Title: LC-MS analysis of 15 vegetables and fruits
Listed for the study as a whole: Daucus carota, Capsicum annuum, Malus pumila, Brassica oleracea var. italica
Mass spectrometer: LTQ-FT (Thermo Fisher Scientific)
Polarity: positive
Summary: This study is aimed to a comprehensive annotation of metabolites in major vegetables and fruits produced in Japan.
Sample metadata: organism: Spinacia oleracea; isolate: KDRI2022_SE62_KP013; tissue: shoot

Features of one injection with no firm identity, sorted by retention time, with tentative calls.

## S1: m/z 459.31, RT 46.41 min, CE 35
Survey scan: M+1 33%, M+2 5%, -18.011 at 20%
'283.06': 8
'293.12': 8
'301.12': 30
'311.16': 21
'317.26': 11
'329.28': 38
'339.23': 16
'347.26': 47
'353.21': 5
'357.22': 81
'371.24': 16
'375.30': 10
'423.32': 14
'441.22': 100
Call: Tentative composition C28H43O5+. This spectrum alone may not be enough to confirm it.

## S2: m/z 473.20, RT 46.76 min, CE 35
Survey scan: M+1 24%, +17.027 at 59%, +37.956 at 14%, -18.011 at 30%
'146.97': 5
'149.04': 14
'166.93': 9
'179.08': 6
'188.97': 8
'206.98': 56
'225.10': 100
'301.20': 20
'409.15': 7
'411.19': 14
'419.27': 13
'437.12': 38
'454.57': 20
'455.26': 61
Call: Tentative composition C22H33O11+. This spectrum alone may not be enough to confirm it.

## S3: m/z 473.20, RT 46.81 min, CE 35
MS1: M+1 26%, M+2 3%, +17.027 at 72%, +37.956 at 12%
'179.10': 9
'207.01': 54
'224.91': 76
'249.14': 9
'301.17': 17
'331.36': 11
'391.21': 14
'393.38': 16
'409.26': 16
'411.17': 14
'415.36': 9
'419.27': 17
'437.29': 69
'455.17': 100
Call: Tentative composition C22H33O11+. This spectrum alone may not be enough to confirm it.

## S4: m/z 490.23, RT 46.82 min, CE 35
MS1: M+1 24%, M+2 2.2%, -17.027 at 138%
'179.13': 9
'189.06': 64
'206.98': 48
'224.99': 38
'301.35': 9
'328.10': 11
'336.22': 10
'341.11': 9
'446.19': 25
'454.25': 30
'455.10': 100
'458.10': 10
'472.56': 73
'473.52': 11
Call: Tentative composition C22H36NO11+. This spectrum alone may not be enough to confirm it.

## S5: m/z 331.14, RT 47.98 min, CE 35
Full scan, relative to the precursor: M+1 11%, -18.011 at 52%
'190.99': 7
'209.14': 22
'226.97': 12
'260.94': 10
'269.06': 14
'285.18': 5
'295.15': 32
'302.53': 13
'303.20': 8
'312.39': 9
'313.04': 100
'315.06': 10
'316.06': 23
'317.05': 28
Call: Tentative composition C15H23O8+. This spectrum alone may not be enough to confirm it.

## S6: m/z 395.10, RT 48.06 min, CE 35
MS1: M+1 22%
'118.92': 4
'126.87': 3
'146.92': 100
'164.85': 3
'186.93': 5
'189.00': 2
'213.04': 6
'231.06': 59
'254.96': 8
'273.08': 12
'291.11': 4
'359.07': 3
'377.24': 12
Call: Tentative composition C18H19O10+. This spectrum alone may not be enough to confirm it.

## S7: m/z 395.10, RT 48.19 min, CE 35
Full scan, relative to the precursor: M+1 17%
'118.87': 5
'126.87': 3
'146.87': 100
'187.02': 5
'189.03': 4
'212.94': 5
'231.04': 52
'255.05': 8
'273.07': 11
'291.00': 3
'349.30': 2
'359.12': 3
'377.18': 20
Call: Tentative composition C18H19O10+. This spectrum alone may not be enough to confirm it.

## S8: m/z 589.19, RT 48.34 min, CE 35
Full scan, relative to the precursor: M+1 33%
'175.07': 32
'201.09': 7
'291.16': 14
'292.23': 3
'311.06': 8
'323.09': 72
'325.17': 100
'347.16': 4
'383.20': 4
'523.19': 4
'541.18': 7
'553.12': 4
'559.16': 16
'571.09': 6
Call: Tentative composition C27H34NaO13+. This spectrum alone may not be enough to confirm it.
